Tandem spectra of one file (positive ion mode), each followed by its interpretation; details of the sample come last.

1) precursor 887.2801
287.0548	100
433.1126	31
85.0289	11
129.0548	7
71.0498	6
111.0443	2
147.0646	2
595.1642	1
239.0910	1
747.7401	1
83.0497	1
[M+H]+ of C39H50O23; a weak lead is Astrasikokioside I, CC1OC(OCC2OC(Oc3c(-c4ccc(O)cc4)oc4cc(OC5OC(C)C(O)C(O)C5O)cc(O)c4c3=O)C(OC3OC(C)C(O)C(O)C3O)C(O)C2O)C(O)C(O)C1O or something close to it. Estimated probability 0.53. Retention 3.7 min.
Chance of each structure for C39H50O23 [M+H]+: Astrasikokioside I, CC1OC(OCC2OC(Oc3c(-c4ccc(O)cc4)oc4cc(OC5OC(C)C(O)C(O)C5O)cc(O)c4c3=O)C(OC3OC(C)C(O)C(O)C3O)C(O)C2O)C(O)C(O)C1O, p=0.27; Kaempferol 3-isorhamninoside-7-rhamnoside, CC1OC(Oc2cc(O)c3c(=O)c(OC4OC(COC5OC(C)C(OC6OC(C)C(O)C(O)C6O)C(O)C5O)C(O)C(O)C4O)c(-c4ccc(O)cc4)oc3c2)C(O)C(O)C1O, p=0.07; CC1OC(Oc2cc(O)c3c(=O)c(OC4OC(COC5OC(C)C(O)C(O)C5OC5OC(C)C(O)C(O)C5O)C(O)C(O)C4O)c(-c4ccc(O)cc4)oc3c2)C(O)C(O)C1O, p=0.04; not listed, p=0.62
Peak formulas, by exact mass: 71.0498 C4H7O+; 85.0289 C4H5O2+; 129.0548 C6H9O3+; 287.0548 C15H11O6+; 433.1126 C21H21O10+

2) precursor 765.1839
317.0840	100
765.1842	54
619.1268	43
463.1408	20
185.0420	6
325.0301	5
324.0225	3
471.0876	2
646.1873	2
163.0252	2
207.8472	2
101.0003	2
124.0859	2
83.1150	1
Likely quercetin 3-(2G-xylosylrutinoside), CC1OC(OCC2OC(Oc3c(-c4ccc(O)c(O)c4)oc4cc(O)cc(O)c4c3=O)C(OC3OCC(O)C(O)C3O)C(O)C2O)C(O)C(O)C1O or a close isomer (C32H38O20, [M+Na]+). Estimated probability 0.88. Retention 3.7 min.
Peak formulas, by exact mass: 185.0420 C6H10NaO5+; 317.0840 C11H18NaO9+; 619.1268 C26H28NaO16+; 765.1842 precursor

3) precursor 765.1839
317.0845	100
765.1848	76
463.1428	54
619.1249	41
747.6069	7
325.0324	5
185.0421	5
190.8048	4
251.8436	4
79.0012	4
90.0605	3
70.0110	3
Likely quercetin 3-(2G-xylosylrutinoside), CC1OC(OCC2OC(Oc3c(-c4ccc(O)c(O)c4)oc4cc(O)cc(O)c4c3=O)C(OC3OCC(O)C(O)C3O)C(O)C2O)C(O)C(O)C1O or a close isomer (C32H38O20, [M+Na]+). Class: Flavonoids. Estimated probability 0.87. Retention 3.8 min.
Peak formulas, by exact mass: 185.0421 C6H10NaO5+; 317.0845 C11H18NaO9+; 325.0324 C15H10NaO7+; 619.1249 C26H28NaO16+; 765.1848 precursor

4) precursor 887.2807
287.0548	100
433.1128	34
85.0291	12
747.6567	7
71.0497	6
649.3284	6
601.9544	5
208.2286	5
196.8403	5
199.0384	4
[M+H]+ of C39H50O23; a weak lead is Astrasikokioside I, CC1OC(OCC2OC(Oc3c(-c4ccc(O)cc4)oc4cc(OC5OC(C)C(O)C(O)C5O)cc(O)c4c3=O)C(OC3OC(C)C(O)C(O)C3O)C(O)C2O)C(O)C(O)C1O or something close to it. Estimated probability 0.53. Retention 3.8 min.
Chance of each structure for C39H50O23 [M+H]+: Astrasikokioside I, CC1OC(OCC2OC(Oc3c(-c4ccc(O)cc4)oc4cc(OC5OC(C)C(O)C(O)C5O)cc(O)c4c3=O)C(OC3OC(C)C(O)C(O)C3O)C(O)C2O)C(O)C(O)C1O, p=0.27; Kaempferol 3-isorhamninoside-7-rhamnoside, CC1OC(Oc2cc(O)c3c(=O)c(OC4OC(COC5OC(C)C(OC6OC(C)C(O)C(O)C6O)C(O)C5O)C(O)C(O)C4O)c(-c4ccc(O)cc4)oc3c2)C(O)C(O)C1O, p=0.07; CC1OC(Oc2cc(O)c3c(=O)c(OC4OC(COC5OC(C)C(O)C(O)C5OC5OC(C)C(O)C(O)C5O)C(O)C(O)C4O)c(-c4ccc(O)cc4)oc3c2)C(O)C(O)C1O, p=0.04; not listed, p=0.62
Peak formulas, by exact mass: 71.0497 C4H7O+; 85.0291 C4H5O2+; 199.0384 C12H7O3+; 287.0548 C15H11O6+; 433.1128 C21H21O10+

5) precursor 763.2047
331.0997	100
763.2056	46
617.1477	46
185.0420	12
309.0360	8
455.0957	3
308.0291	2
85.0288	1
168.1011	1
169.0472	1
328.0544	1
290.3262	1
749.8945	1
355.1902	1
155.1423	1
[M+Na]+ of C33H40O19; a weak lead is CC1OC(Oc2c(-c3ccc(O)cc3)oc3cc(OC4OC(CO)C(O)C(O)C4OC4OC(C)C(O)C(O)C4O)cc(O)c3c2=O)C(O)C(O)C1O or something close to it. Estimated probability 0.53. Retention 3.8 min.
Chance of each structure for C33H40O19 [M+Na]+: CC1OC(Oc2c(-c3ccc(O)cc3)oc3cc(OC4OC(CO)C(O)C(O)C4OC4OC(C)C(O)C(O)C4O)cc(O)c3c2=O)C(O)C(O)C1O, p=0.30; Kaempferol-3-Glucoside-2''-Rhamnoside-7-Rhamnoside, CC1OC(Oc2cc(O)c3c(=O)c(OC4OC(CO)C(O)C(O)C4OC4OC(C)C(O)C(O)C4O)c(-c4ccc(O)cc4)oc3c2)C(O)C(O)C1O, p=0.23; Kaempferol-3-O-robinoside-7-O-rhamnoside, CC1OC(OCC2OC(Oc3c(-c4ccc(O)cc4)oc4cc(OC5OC(C)C(O)C(O)C5O)cc(O)c4c3=O)C(O)C(O)C2O)C(O)C(O)C1O, p=0.19; not listed, p=0.28
Peak formulas, by exact mass: 185.0420 C6H10NaO5+; 309.0360 C15H10NaO6+; 331.0997 C12H20NaO9+; 617.1477 C27H30NaO15+; 763.2056 precursor

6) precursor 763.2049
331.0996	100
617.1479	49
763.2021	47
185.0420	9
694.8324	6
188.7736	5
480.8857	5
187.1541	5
[M+Na]+ of C33H40O19; a weak lead is CC1OC(Oc2c(-c3ccc(O)cc3)oc3cc(OC4OC(CO)C(O)C(O)C4OC4OC(C)C(O)C(O)C4O)cc(O)c3c2=O)C(O)C(O)C1O or something close to it. Estimated probability 0.53. Retention 3.8 min.
Chance of each structure for C33H40O19 [M+Na]+: CC1OC(Oc2c(-c3ccc(O)cc3)oc3cc(OC4OC(CO)C(O)C(O)C4OC4OC(C)C(O)C(O)C4O)cc(O)c3c2=O)C(O)C(O)C1O, p=0.29; Kaempferol-3-Glucoside-2''-Rhamnoside-7-Rhamnoside, CC1OC(Oc2cc(O)c3c(=O)c(OC4OC(CO)C(O)C(O)C4OC4OC(C)C(O)C(O)C4O)c(-c4ccc(O)cc4)oc3c2)C(O)C(O)C1O, p=0.23; Kaempferol-3-O-robinoside-7-O-rhamnoside, CC1OC(OCC2OC(Oc3c(-c4ccc(O)cc4)oc4cc(OC5OC(C)C(O)C(O)C5O)cc(O)c4c3=O)C(O)C(O)C2O)C(O)C(O)C1O, p=0.19; not listed, p=0.29
Peak formulas, by exact mass: 185.0420 C6H10NaO5+; 331.0996 C12H20NaO9+; 617.1479 C27H30NaO15+; 763.2021 precursor

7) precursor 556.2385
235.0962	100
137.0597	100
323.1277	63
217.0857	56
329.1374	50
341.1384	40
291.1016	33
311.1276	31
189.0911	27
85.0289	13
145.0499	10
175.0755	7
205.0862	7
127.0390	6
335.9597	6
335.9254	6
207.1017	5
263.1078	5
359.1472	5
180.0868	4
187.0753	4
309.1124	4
[M+NH4]+ of C26H34O12; a weak lead is COc1cc(C2OCC(C(O)c3ccc(OC4OC(CO)C(O)C(O)C4O)c(OC)c3)C2CO)ccc1O or something close to it. Estimated probability 0.51. Retention 3.8 min.
Peak formulas, by exact mass: 85.0289 C4H5O2+; 127.0390 C6H7O3+; 137.0597 C8H9O2+; 145.0499 C6H9O4+; 175.0755 C11H11O2+; 180.0868 C6H14NO5+; 187.0753 C12H11O2+; 189.0911 C12H13O2+; 205.0862 C12H13O3+; 207.1017 C12H15O3+; 217.0857 C13H13O3+; 235.0962 C13H15O4+; 263.1078 C18H15O2+; 291.1016 C19H15O3+; 329.1374 C19H21O5+

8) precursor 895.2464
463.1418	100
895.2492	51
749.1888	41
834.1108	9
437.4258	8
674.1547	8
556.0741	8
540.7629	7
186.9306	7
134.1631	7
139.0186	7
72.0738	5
Best ion formula, uncertain: C38H48NaO23+. Estimated probability 0.63. Retention 3.9 min.
Chance of each structure for C38H48O23 [M+Na]+: CC1OC(OCC2OC(Oc3c(-c4ccc(O)cc4)oc4cc(OC5OC(C)C(O)C(O)C5O)cc(O)c4c3=O)C(OC3OCC(O)(CO)C3O)C(O)C2O)C(O)C(O)C1O, p=0.06; CC1OC(Oc2ccc(-c3oc4cc(O)cc(O)c4c(=O)c3OC3OC(COC4OCC(O)C(O)C4O)C(O)C(O)C3OC3OC(C)C(O)C(O)C3O)cc2)C(O)C(O)C1O (in silico), p=0.05; not listed, p=0.89
Peak formulas, by exact mass: 463.1418 C17H28NaO13+; 749.1888 C32H38NaO19+; 895.2492 precursor

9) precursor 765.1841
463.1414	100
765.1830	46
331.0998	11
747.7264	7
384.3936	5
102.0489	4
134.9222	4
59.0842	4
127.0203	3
Ion C32H38NaO20+, likely [M+Na]+ of C32H38O20; structure open. Estimated probability 0.74. Retention 3.9 min.
Chance of each structure for C32H38O20 [M+Na]+: CC1OC(OCC2OC(Oc3c(-c4ccc(O)c(O)c4)oc4cc(O)cc(O)c4c3=O)C(OC3OCC(O)(CO)C3O)C(O)C2O)C(O)C(O)C1O, p=0.14; Helicianeoide B, CC1OC(Oc2c(-c3ccc(O)c(O)c3)oc3cc(O)cc(O)c3c2=O)C(OC2OC(COC3OCC(O)C(O)C3O)C(O)C(O)C2O)C(O)C1O, p=0.08; CC1OC(OCC2OC(Oc3c(-c4ccc(O)c(O)c4)oc4cc(O)cc(O)c4c3=O)C(O)C(OC3OCC(O)(CO)C3O)C2O)C(O)C(O)C1O, p=0.07; CC1OC(OCC2OC(Oc3c(-c4ccc(O)c(O)c4)oc4cc(O)cc(O)c4c3=O)C(O)C(OC3OCC(O)C(O)C3O)C2O)C(O)C(O)C1O, p=0.06; not listed, p=0.65
Peak formulas, by exact mass: 331.0998 C12H20NaO9+; 765.1830 precursor

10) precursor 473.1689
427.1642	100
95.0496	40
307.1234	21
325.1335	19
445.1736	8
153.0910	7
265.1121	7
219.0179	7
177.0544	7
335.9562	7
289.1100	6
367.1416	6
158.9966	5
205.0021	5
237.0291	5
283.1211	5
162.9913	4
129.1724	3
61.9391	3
Neutral losses: CH2O2 to 427.1642. Fragments with one fitting formula: 95.0496 C6H7O+. Retention 3.9 min.

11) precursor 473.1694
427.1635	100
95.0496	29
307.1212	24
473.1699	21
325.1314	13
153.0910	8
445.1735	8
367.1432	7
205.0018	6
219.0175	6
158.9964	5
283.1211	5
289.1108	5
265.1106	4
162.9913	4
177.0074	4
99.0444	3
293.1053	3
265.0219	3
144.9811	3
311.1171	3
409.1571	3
Neutral losses: CH2O2 to 427.1635. Fragments with one fitting formula: 95.0496 C6H7O+. Ranked ion formulas (unconfirmed): C19H29N4O8S+ 0.12. Retention 3.9 min.

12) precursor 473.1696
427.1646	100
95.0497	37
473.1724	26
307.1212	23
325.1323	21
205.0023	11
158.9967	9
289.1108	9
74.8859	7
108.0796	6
Neutral losses: CH2O2 to 427.1646. Fragments with one fitting formula: 95.0497 C6H7O+. Ranked ion formulas (unconfirmed): C18H35O10P2+ 0.32; C23H31NaO7P+ 0.24. Retention 3.9 min.

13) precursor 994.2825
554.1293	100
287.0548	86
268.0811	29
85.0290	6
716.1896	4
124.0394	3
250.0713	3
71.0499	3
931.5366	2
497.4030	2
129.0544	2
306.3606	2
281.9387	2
Ion C44H52NO25+, likely [M+H]+ of C44H51NO25; structure open. Estimated probability 0.71. Retention 3.9 min.
Peak formulas, by exact mass: 85.0290 C4H5O2+; 268.0811 C12H14NO6+; 287.0548 C15H11O6+; 554.1293 C27H24NO12+

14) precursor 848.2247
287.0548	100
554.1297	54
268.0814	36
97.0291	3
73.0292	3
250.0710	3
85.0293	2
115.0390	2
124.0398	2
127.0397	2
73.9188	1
Ion C38H42NO21+, likely [M+H]+ of C38H41NO21; structure open. Class: Flavonoids. Estimated probability 0.78. Retention 4.0 min.
Chance of each structure for C38H41NO21 [M+H]+: O=C(OCC1OC(Oc2cc(O)c3c(=O)c(OC4OC(CO)C(O)C(O)C4OC4OCC(O)C(O)C4O)c(-c4ccc(O)cc4)oc3c2)C(O)C(O)C1O)c1cccnc1 (in silico), p=0.06; O=C(OCC1OC(Oc2ccc(-c3oc4cc(O)cc(O)c4c(=O)c3OC3OC(CO)C(O)C(O)C3OC3OCC(O)C(O)C3O)cc2)C(O)C(O)C1O)c1cccnc1 (in silico), p=0.04; not listed, p=0.90
Peak formulas, by exact mass: 268.0814 C12H14NO6+; 287.0548 C15H11O6+; 554.1297 C27H24NO12+

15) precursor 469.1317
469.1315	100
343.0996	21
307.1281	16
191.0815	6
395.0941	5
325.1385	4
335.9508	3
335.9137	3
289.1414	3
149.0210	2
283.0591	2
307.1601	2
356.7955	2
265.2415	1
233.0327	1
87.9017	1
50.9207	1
Composition C19H26NaO12+; not identified further. A better scan would help confirm this. Retention 4.2 min.

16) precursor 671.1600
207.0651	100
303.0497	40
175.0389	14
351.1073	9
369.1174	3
[M+H]+ of C32H30O16; a weak lead is COc1cc(C=CC(=O)OCC2OC(Oc3c(-c4ccc(O)c(O)c4)oc4cc(O)cc(O)c4c3=O)C(O)C(O)C2O)cc(OC)c1O or something close to it. Estimated probability 0.52. Retention 4.4 min.
Chance of each structure for C32H30O16 [M+H]+: COc1cc(C=CC(=O)OCC2OC(Oc3c(-c4ccc(O)c(O)c4)oc4cc(O)cc(O)c4c3=O)C(O)C(O)C2O)cc(OC)c1O, p=0.15; COc1cc(C=CC(=O)OCC2OC(Oc3cc(O)c4c(=O)c(O)c(-c5ccc(O)c(O)c5)oc4c3)C(O)C(O)C2O)cc(OC)c1O (in silico), p=0.07; COc1cc(C=CC(=O)OCC2OC(Oc3cc4oc(-c5ccc(O)c(O)c5)cc(=O)c4c(O)c3O)C(O)C(O)C2O)cc(OC)c1O (in silico), p=0.04; not listed, p=0.74
Peak formulas, by exact mass: 175.0389 C10H7O3+; 207.0651 C11H11O4+; 303.0497 C15H11O7+; 351.1073 C17H19O8+

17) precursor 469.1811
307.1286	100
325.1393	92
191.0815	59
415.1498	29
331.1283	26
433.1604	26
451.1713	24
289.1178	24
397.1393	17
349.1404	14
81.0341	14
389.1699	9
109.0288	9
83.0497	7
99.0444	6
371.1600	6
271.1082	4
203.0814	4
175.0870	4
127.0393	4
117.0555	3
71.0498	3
Best ion formula, uncertain: C21H29N2O10+. Estimated probability 0.85. Retention 4.5 min.
Peak formulas, by exact mass: 81.0341 C5H5O+; 83.0497 C5H7O+; 99.0444 C5H7O2+; 109.0288 C6H5O2+; 191.0815 C10H11N2O2+; 203.0814 C11H11N2O2+; 271.1082 C15H15N2O3+; 289.1178 C15H17N2O4+; 307.1286 C15H19N2O5+; 325.1393 C15H21N2O6+; 331.1283 C17H19N2O5+; 349.1404 C17H21N2O6+; 371.1600 C20H23N2O5+ loss of CH6O5; 389.1699 C20H25N2O6+ loss of CH4O4; 397.1393 C21H21N2O6+ loss of H8O4; 415.1498 C21H23N2O7+ loss of 3 H2O; 433.1604 C21H25N2O8+ loss of 2 H2O; 451.1713 C21H27N2O9+ loss of H2O

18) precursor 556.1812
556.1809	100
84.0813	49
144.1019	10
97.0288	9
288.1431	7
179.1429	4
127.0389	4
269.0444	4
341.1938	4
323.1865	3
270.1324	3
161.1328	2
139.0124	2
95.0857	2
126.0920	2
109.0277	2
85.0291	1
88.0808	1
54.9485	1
Ranked ion formulas (unconfirmed): C28H30NO11+ 0.77. If C28H30NO11+: fragments: 288.1431 C13H22NO6+, 269.0444 C15H9O5+, 179.1429 C12H19O+, 161.1328 C12H17+, 144.1019 C7H14NO2+, 127.0389 C6H7O3+, 97.0288 C5H5O2+, 84.0813 C5H10N+. Retention 4.7 min.

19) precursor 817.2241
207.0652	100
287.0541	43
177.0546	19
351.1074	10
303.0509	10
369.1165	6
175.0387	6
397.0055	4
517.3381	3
[M+H]+ of C38H40O20; a weak lead is COc1cc(C=CC(=O)OCC2OC(Oc3cc(O)c4c(=O)c(OC5OC(CO)C(O)C(O)C5O)c(-c5ccc(O)cc5)oc4c3)C(O)C(O)C2O)cc(OC)c1O or something close to it. Estimated probability 0.53. Retention 4.7 min.
Chance of each structure for C38H40O20 [M+H]+: COc1cc(C=CC(=O)OCC2OC(Oc3cc(O)c4c(=O)c(OC5OC(CO)C(O)C(O)C5O)c(-c5ccc(O)cc5)oc4c3)C(O)C(O)C2O)cc(OC)c1O, p=0.24; COc1cc(C=CC(=O)OCC2OC(Oc3ccc(-c4oc5cc(O)cc(O)c5c(=O)c4OC4OC(CO)C(O)C(O)C4O)cc3)C(O)C(O)C2O)cc(OC)c1O, p=0.13; COc1cc(C=CC(=O)OC2C(COC3OC(CO)C(O)C(O)C3O)OC(Oc3cc4c(O)cc(=O)cc-4oc3-c3ccc(O)c(O)c3)C(O)C2O)cc(OC)c1O, p=0.10; COc1cc(C=CC(=O)OCC2OC(Oc3c(-c4ccc(O)cc4)oc4cc(OC5OC(CO)C(O)C(O)C5O)cc(O)c4c3=O)C(O)C(O)C2O)cc(OC)c1O, p=0.09; COc1cc(C=CC(=O)OC2C(Oc3c(-c4ccc(OC5OC(CO)C(O)C(O)C5O)cc4)oc4cc(O)cc(O)c4c3=O)OC(CO)C(O)C2O)cc(OC)c1O, p=0.05; not listed, p=0.39
Peak formulas, by exact mass: 175.0387 C10H7O3+; 177.0546 C10H9O3+; 207.0652 C11H11O4+; 287.0541 C15H11O6+; 303.0509 C15H11O7+; 351.1074 C17H19O8+; 397.0055 C15H9O13+

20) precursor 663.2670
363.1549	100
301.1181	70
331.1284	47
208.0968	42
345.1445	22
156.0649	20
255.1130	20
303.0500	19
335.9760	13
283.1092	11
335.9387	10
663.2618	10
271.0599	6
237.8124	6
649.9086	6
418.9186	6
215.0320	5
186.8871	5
Ranked ion formulas (unconfirmed): C37H40N2NaO8+ 0.12. Retention 4.7 min.

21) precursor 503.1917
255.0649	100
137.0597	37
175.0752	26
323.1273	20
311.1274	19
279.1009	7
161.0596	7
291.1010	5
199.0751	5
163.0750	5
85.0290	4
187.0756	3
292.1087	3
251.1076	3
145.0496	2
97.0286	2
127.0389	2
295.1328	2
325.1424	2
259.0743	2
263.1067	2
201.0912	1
[M+H-H2O]+ of C26H32O11; a weak lead is Dehydrodiconiferyl alcohol 4-O-beta-D-glucopyranoside, COc1cc(C2Oc3c(OC)cc(C=CCO)cc3C2CO)ccc1OC1OC(CO)C(O)C(O)C1O or something close to it. Estimated probability 0.61. Retention 4.8 min.
Chance of each structure for C26H32O11 [M+H-H2O]+: Dehydrodiconiferyl alcohol 4-O-beta-D-glucopyranoside, COc1cc(C2Oc3c(OC)cc(C=CCO)cc3C2CO)ccc1OC1OC(CO)C(O)C(O)C1O, p=0.34; not listed, p=0.66
Peak formulas, by exact mass: 85.0290 C4H5O2+; 137.0597 C8H9O2+; 161.0596 C10H9O2+; 163.0750 C10H11O2+; 175.0752 C11H11O2+; 199.0751 C13H11O2+; 255.0649 C15H11O4+; 279.1009 C18H15O3+; 291.1010 C19H15O3+; 311.1274 C19H19O4+; 323.1273 C20H19O4+

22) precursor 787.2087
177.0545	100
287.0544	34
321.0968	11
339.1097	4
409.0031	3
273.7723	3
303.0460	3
[M+H]+ of C37H38O19; a weak lead is COc1cc(C=CC(=O)OCC2OC(Oc3c(-c4ccc(O)cc4)oc4cc(OC5OC(CO)C(O)C(O)C5O)cc(O)c4c3=O)C(O)C(O)C2O)ccc1O or something close to it. Estimated probability 0.53. Retention 4.8 min.
Chance of each structure for C37H38O19 [M+H]+: COc1cc(C=CC(=O)OCC2OC(OC3C(Oc4c(-c5ccc(O)cc5)oc5cc(O)cc(O)c5c4=O)OC(CO)C(O)C3O)C(O)C(O)C2O)ccc1O, p=0.09; COc1cc(C=CC(=O)OCC2OC(Oc3c(-c4ccc(O)cc4)oc4cc(OC5OC(CO)C(O)C(O)C5O)cc(O)c4c3=O)C(O)C(O)C2O)ccc1O, p=0.05; COc1cc(C=CC(=O)OC2C(Oc3cc(O)c4c(=O)c(OC5OC(CO)C(O)C(O)C5O)c(-c5ccc(O)cc5)oc4c3)OC(CO)C(O)C2O)ccc1O, p=0.05; Allivictoside F, COc1cc(C=CC(=O)OC2C(Oc3c(-c4ccc(O)cc4)oc4cc(OC5OC(CO)C(O)C(O)C5O)cc(O)c4c3=O)OC(CO)C(O)C2O)ccc1O, p=0.04; not listed, p=0.77
Peak formulas, by exact mass: 177.0545 C10H9O3+; 287.0544 C15H11O6+; 321.0968 C16H17O7+

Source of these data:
Organism: Trifolium repens
Instrument: Orbitrap Fusion
Run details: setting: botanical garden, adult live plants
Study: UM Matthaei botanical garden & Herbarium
Keywords: Plant peptides
Accession: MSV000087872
